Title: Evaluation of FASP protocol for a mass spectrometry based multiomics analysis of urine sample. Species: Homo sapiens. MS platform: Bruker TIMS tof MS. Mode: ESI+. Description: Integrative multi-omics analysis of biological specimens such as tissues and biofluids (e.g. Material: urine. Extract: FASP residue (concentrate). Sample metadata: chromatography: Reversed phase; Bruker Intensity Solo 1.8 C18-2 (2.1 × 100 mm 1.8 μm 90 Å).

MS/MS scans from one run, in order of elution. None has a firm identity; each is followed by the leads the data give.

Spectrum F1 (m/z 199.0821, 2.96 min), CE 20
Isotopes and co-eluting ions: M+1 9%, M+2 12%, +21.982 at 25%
strong (>30%): 156.0636 [C5H8N4O2+•] 43.0289 171.0882
medium (5-30%): 58.0521 70.0654 [C4H8N+] 41.0398 69.0468 68.0382 43.0187 57.0449 [C2H5N2+] 157.0679 43.0405 43.0545 [C3H7+] 180.0645 [C7H8N4O2+•] 139.0367 83.0608 [C4H7N2+] 110.0346 [C4H4N3O+] 42.0355 113.0339 [C4H5N2O2+]
weak (<5%): 51.9766 59.0798
Result: Tentative composition C7H11N4O3+. Confidence 0.68.
Candidates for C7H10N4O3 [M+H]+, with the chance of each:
  6-Amino-5-(N-methylformylamino)-1-methyluracil, CN(C=O)c1c(N)n(C)c(=O)[nH]c1=O (0.07)
  6-Amino-5-formamido-1,3-dimethyluracil, Cn1c(N)c(NC=O)c(=O)n(C)c1=O (0.03)
  CN(C=O)c1c(N)[nH]c(=O)n(C)c1=O (0.03)
  something else (0.87)

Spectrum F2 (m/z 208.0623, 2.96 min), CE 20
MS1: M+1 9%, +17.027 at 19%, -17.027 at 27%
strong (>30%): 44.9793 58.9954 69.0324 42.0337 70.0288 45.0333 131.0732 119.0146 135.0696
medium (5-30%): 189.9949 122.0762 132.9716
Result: Low-mass fragments fit 70.0288 C3H4NO+, 45.0333 C2H5O+, 42.0337 C2H4N+. No formula scored well. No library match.

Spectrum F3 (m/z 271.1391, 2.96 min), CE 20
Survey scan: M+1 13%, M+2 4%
strong (>30%): 271.1392 [C11H19N4O4+ precursor] 41.0380 [C3H5+] 60.0443 [C2H6NO+] 70.0643 [C4H8N+] 166.0995 229.1252 56.0478 53.0382 [C4H5+] 138.1026 [C7H12N3+] 182.1265 43.0554
medium (5-30%): 191.1201 139.0481 116.0704 [C5H10NO2+] 121.0395 [C6H5N2O+] 183.1232 [C8H15N4O+] 184.1052 55.0170 [C3H3O+] 210.0902 155.0455 225.1339 [C10H17N4O2+] 208.1090
Result: Tentative composition C11H19N4O4+. This scan alone may not settle the call. Confidence 0.80.

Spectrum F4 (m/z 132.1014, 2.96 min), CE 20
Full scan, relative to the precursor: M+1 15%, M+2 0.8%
strong (>30%): 44.0497 [C2H6N+] 86.0956 [C5H12N+] 45.0335 [C2H5O+]
medium (5-30%): 117.0580 43.9176
Result: Likely formula C6H13NO2 ([M+H]+, ion C6H14NO2+). Likely class: Carboxylic acids and derivatives. Confidence 0.83.
Candidates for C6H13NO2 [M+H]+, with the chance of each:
  Leucine, CC(C)CC(N)C(=O)O (0.32)
  Isoleucine, CCC(C)C(N)C(=O)O (0.05)
  something else (0.63)

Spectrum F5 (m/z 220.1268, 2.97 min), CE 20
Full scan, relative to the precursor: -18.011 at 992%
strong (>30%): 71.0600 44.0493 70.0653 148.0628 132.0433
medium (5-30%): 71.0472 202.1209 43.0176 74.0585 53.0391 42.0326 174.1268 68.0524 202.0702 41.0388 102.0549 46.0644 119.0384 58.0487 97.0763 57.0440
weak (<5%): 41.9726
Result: Low-mass fragments fit 57.0440 C2H5N2+, 46.0644 C2H8N+. No formula scored well. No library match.

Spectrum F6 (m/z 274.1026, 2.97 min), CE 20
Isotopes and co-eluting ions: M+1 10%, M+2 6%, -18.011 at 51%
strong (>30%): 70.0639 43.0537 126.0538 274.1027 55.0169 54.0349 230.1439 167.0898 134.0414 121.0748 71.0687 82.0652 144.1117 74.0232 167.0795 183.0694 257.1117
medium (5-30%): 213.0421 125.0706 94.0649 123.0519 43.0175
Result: Low-mass fragments fit 125.0706 C6H9N2O+, 82.0652 C5H8N+, 74.0232 C2H4NO2+, 43.0537 C3H7+, 43.0175 C2H3O+. No formula scored well. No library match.

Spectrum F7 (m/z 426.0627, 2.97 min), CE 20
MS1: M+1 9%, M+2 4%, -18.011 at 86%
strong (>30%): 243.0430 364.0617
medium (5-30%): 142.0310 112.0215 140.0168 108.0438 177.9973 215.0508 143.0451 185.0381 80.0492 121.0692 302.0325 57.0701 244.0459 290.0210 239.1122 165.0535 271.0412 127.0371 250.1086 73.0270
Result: Low-mass fragments fit 143.0451 C5H7N2O3+, 108.0438 C6H6NO+, 80.0492 C5H6N+, 57.0701 C4H9+. Formula candidates: C13H22N3O7P2S+, score 0.17. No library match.

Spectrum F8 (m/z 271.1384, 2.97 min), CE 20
strong (>30%): 44.0493 [C2H6N+] 56.0498 [C3H6N+] 70.0657 [C4H8N+] 166.0959 [C8H12N3O+] 43.0178 [C2H3O+] 114.0667 71.0517 139.0484 253.1268
medium (5-30%): 43.0546 [C3H7+] 72.0819 271.1419 [C11H19N4O4+ precursor] 168.1209 53.0012 [C3HO+] 115.0874 167.1181 [C9H15N2O+] 55.0182 [C3H3O+] 229.1294 [C9H17N4O3+] 139.1065 45.0331 [C2H5O+] 227.0483 127.0522
Result: Tentative composition C11H19N4O4+. This scan alone may not settle the call. Confidence 0.78.

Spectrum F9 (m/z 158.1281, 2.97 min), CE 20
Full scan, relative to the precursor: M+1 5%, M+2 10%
strong (>30%): 41.0388 [C3H5+] 43.0546 [C3H7+] 70.0647 [C4H8N+] 71.0483 [C4H7O+] 71.0660 69.0338 [C4H5O+] 86.0949
medium (5-30%): 112.0108
Result: Tentative composition C7H16N3O+. Confidence 0.75.

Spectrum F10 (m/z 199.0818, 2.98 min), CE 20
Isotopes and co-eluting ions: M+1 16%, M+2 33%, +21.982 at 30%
strong (>30%): 156.0632 [C5H8N4O2+•] 42.0336 [C2H4N+] 171.0875 [C6H11N4O2+] 43.0286
medium (5-30%): 157.0648 56.0366 57.0437 [C2H5N2+] 70.0655 [C4H8N+] 41.0390 [C3H5+] 72.0423 123.0206 44.0493 [C2H6N+] 100.0159 172.0859 45.0449
Result: Likely formula C7H10N4O3 ([M+H]+, ion C7H11N4O3+). Confidence 0.80.
Candidates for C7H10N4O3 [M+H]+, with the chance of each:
  N-(2-amino-4,6-dimethoxypyrimidin-5-yl)formamide, COc1nc(N)nc(OC)c1NC=O (0.07)
  6-Amino-5-formamido-1,3-dimethyluracil, Cn1c(N)c(NC=O)c(=O)n(C)c1=O (0.04)
  something else (0.89)

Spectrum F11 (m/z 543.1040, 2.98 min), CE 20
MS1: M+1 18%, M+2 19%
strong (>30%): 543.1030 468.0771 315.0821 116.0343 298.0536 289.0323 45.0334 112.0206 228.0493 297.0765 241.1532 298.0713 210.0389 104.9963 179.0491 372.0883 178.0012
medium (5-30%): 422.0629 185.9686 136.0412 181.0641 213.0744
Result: Low-mass fragments fit 116.0343 C4H6NO3+, 45.0334 C2H5O+. No formula scored well. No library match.

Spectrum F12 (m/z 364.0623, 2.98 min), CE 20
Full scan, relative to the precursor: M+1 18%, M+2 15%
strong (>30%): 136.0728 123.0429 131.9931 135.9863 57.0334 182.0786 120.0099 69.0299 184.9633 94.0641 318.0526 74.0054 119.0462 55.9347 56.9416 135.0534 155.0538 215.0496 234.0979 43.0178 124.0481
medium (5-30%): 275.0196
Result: Low-mass fragments fit 94.0641 C6H8N+, 57.0334 C3H5O+, 43.0178 C2H3O+. No formula scored well. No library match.

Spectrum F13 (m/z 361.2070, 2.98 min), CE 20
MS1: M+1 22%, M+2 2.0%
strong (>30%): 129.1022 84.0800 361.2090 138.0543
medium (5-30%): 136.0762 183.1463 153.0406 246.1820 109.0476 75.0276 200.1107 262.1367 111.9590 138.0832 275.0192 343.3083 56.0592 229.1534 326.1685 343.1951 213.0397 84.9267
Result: Low-mass fragments fit 138.0543 C7H8NO2+, 129.1022 C6H13N2O+, 84.0800 C5H10N+. Commonly read as 84.0800 (lysine or pipecolate immonium), though other structures fit. No formula scored well. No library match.

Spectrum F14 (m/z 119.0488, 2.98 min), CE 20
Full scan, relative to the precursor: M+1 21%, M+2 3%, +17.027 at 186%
strong (>30%): 65.0387 [C5H5+] 50.0145 [C4H2+•] 53.9969 66.0466 41.0390 44.9791
medium (5-30%): 53.0024 [C3HO+] 58.0649
Result: Tentative composition C8H7O+. Confidence 0.64.
Candidates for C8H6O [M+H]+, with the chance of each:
  6-methylcyclohexa-1,5-dien-3-yne-1-carbaldehyde, Cc1cc#ccc1C=O (0.08)
  Benzofuran, c1ccc2occc2c1 (0.06)
  1-ethenoxycyclohexa-1,3-dien-5-yne, C=COc1c#cccc1 (0.05)
  something else (0.81)

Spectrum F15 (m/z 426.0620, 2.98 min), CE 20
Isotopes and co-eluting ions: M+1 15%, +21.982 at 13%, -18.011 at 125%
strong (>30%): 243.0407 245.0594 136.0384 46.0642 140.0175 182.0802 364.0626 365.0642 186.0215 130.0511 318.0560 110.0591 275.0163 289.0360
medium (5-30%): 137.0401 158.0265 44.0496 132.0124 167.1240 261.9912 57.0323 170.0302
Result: Low-mass fragments fit 44.0496 C2H6N+. No formula scored well. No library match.
